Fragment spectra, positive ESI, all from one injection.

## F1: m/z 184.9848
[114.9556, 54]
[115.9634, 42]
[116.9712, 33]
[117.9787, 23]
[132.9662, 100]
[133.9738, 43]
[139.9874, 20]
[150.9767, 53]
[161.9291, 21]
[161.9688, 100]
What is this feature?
Likely inorganic or metal-containing ion. Retention 47 s.

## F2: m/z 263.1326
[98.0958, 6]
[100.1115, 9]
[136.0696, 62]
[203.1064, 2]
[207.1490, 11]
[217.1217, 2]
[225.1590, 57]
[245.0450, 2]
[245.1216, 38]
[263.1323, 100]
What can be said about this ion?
Mass differences fit H2O to 245.1216. Low-mass fragments fit 98.0958 C6H12N+. Formula: undetermined. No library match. Retention 194 s.

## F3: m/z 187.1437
[100.1115, 10] C6H14N+ (loss of C3H5NO2)
[117.1381, 2]
[127.1224, 2]
[128.1064, 10] C7H14NO+ (loss of C2H5NO)
[142.1221, 16] C8H16NO+ (loss of CH3NO)
[145.1330, 54] C7H17N2O+ (loss of C2H2O)
[159.1486, 100] C8H19N2O+ (loss of CO)
[169.1331, 2]
[187.1434, 41] precursor
Which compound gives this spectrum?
[M+H]+ of C9H18N2O2; best candidate, uncertain: N-(6-formamidohexyl)acetamide, CC(=O)NCCCCCCNC=O. Retention 145 s.
Possible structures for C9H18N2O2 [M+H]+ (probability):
  N-(6-formamidohexyl)acetamide, CC(=O)NCCCCCCNC=O: 65%
  not listed: 35%

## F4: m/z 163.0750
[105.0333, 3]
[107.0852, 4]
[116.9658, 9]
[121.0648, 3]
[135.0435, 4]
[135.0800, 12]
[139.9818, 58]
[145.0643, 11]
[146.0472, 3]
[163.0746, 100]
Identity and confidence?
The ion is C10H11O2+. Retention 84 s.

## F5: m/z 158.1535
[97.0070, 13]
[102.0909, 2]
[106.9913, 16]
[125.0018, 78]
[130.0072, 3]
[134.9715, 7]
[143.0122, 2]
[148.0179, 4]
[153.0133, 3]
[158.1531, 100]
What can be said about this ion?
Tentative composition C9H20NO+. The call may need more than this one scan. Retention 51 s.

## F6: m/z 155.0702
[95.0496, 7] C6H7O+ (loss of C2H4O2)
[109.0644, 21] C7H9O+ (loss of CH2O2)
[111.0443, 9] C6H7O2+ (loss of C2H4O)
[113.0596, 6] C6H9O2+ (loss of C2H2O)
[127.0390, 12] C6H7O3+ (loss of C2H4)
[127.0756, 8] C7H11O2+ (loss of CO)
[137.0233, 8]
[137.0595, 12] C8H9O2+ (loss of H2O)
[137.0964, 8]
[155.0698, 100] precursor
Which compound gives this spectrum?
C8H11O3+; most likely C8H10O3 as [M+H]+. No structure assigned. A better scan would help confirm this. Retention 25 s.
Possible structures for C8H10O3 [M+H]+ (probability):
  Terrein, CC=CC1=CC(=O)C(O)C1O: 13%
  Nemanifuranone A, CC=CC1=C(C)C(=O)C(O)O1: 8%
  4,5-Dihydroxy-2-propenylcyclopent-2-enone, CC=CC1=CC(O)C(O)C1=O: 3%
  not listed: 76%

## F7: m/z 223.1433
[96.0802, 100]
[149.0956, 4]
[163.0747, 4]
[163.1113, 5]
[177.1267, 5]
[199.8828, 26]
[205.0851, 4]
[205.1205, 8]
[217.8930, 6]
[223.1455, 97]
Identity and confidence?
Low-mass fragments fit 96.0802 C6H10N+. Tentative formulas, best first: C12H19N2O2+ 0.13. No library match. Retention 44 s.

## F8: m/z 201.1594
[100.1116, 35] C6H14N+ (loss of C4H7NO2)
[142.1222, 53] C8H16NO+ (loss of C2H5NO)
[159.1487, 100] C8H19N2O+ (loss of C2H2O)
[183.1485, 9] C10H19N2O+ (loss of H2O)
[201.1591, 76] precursor
What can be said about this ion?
[M+H]+ of C10H20N2O2; best candidate, uncertain: N,n'-diacetyl-1,6-diaminohexane, CC(=O)NCCCCCCNC(C)=O. Class: Carboxylic acids and derivatives. Retention 164 s.
Possible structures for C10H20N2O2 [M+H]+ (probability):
  N,n'-diacetyl-1,6-diaminohexane, CC(=O)NCCCCCCNC(C)=O: 61%
  not listed: 39%

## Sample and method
Source given for the study: environmental samples
Mass spectrometer: LTQ Orbitrap Elite
Study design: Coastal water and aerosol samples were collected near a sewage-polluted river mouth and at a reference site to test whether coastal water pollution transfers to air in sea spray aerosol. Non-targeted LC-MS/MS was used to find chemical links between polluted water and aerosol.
This injection: material: sea spray aerosol on filter
Study: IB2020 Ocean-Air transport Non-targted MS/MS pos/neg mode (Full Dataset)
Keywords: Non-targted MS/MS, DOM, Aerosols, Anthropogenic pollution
